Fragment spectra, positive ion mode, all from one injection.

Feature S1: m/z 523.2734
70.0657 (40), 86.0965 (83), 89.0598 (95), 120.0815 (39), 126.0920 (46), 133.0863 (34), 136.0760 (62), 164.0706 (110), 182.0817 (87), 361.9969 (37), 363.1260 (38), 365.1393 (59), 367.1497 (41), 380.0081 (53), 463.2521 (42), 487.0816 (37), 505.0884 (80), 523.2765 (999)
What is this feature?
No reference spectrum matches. No confident formula. Mass differences fit C2H4O2 to 463.2521. Fragments with one fitting formula: 136.0760 C8H10NO+, 126.0920 C7H12NO+, 120.0815 C8H10N+, 89.0598 C4H9O2+, 86.0965 C5H12N+, 70.0657 C4H8N+. Commonly read as 136.0760 (tyrosine immonium), 120.0815 (phenylalanine immonium), 89.0598 (polyethylene glycol unit), though other structures fit. tR 3.1 min.

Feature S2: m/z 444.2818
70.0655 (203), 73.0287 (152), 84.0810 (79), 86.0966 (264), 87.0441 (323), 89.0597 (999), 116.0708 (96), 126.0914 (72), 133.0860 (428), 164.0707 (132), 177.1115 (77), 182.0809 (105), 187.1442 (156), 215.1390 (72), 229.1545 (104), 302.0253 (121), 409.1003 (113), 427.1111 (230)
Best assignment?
Ion formula probably C19H42NO10+. tR 3.1 min.
Fragment ions: 73.0287: C3H5O2+; 87.0441: C4H7O2+; 89.0597: C4H9O2+; 164.0707: C9H10NO2+; 177.1115: C8H17O4+; 182.0809: C9H12NO3+

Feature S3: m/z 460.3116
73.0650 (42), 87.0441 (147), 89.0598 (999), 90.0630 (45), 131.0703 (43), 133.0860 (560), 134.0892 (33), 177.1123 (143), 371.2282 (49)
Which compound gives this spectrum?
Ion C20H46NO10+, likely [M+NH4]+ of C20H42O10; structure open. Class: Organooxygen compounds. tR 3.1 min.
Structure candidates for C20H42O10 [M+NH4]+, most likely first: PEG-10EO, CCOCCOCCOCCOCCOCCOCCOCCOCCOCCO: 0.49; none of these: 0.51
Fragment ions: 73.0650: C4H9O+; 87.0441: C4H7O2+; 89.0598: C4H9O2+; 131.0703: C6H11O3+; 177.1123: C8H17O4+; 371.2282: C16H35O9+ (loss of C4H11NO)

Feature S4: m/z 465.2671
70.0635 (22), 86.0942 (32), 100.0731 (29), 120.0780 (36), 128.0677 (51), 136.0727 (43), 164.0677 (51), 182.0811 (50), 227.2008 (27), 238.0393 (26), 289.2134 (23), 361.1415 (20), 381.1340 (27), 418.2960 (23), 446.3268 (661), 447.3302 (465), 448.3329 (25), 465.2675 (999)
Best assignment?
Ion formula probably C23H37N4O6+. A better scan would help confirm this. Much of the strong signal is not assigned to this ion. tR 3.1 min.

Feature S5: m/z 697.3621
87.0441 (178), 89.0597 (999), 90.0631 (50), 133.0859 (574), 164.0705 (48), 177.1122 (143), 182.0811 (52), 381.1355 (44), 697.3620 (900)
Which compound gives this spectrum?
Ion formula probably C32H57O16+. A better scan would help confirm this. tR 3.1 min.
Fragment ions: 87.0441: C4H7O2+; 89.0597: C4H9O2+; 177.1122: C8H17O4+; 697.3620: C32H57O16+ precursor

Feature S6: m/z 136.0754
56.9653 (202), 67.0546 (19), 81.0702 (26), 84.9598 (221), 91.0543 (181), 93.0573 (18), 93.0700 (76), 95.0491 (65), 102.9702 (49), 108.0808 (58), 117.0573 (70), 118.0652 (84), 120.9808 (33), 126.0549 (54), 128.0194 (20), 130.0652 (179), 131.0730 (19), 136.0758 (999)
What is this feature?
Ion formula probably C8H10NO+. tR 3.1 min.

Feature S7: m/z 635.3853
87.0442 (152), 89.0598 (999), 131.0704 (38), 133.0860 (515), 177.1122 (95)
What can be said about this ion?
[M+H]+ of C28H58O15, probably HO-PEG14-OH, OCCOCCOCCOCCOCCOCCOCCOCCOCCOCCOCCOCCOCCOCCO. Class: Organooxygen compounds. tR 3.1 min.
Structure candidates for C28H58O15 [M+H]+, most likely first: HO-PEG14-OH, OCCOCCOCCOCCOCCOCCOCCOCCOCCOCCOCCOCCOCCOCCO: 0.83; none of these: 0.17
Fragment ions: 87.0442: C4H7O2+; 89.0598: C4H9O2+ (piece *CCOCCO); 177.1122: C8H17O4+ (piece *CCOCCOCCOCCO)

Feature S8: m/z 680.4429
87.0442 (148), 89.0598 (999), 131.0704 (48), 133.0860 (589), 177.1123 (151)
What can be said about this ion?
Ion C30H66NO15+, likely [M+NH4]+ of C30H62O15; structure open. Class: Organooxygen compounds. tR 3.1 min.
Structure candidates for C30H62O15 [M+NH4]+, most likely first: CCOCCOCCOCCOCCOCCOCCOCCOCCOCCOCCOCCOCCOCCOCCO: 0.43; OCCOCCOCCOCCOCCOCCOCCCCOCCOCCOCCOCCOCCOCCOCCO: 0.17; none of these: 0.40
Fragment ions: 87.0442: C4H7O2+; 89.0598: C4H9O2+; 131.0704: C6H11O3+; 177.1123: C8H17O4+

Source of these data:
Source: Homo sapiens
Instrument: Q Exactive
Study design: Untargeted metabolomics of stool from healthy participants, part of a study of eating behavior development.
Material: stool
Extract: ethanol-water (9:1)
Clinical group: healthy
Method: C18 RP-UHPLC, Q Exactive, positive mode
Study: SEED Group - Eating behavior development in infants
Tags: Metabolomics
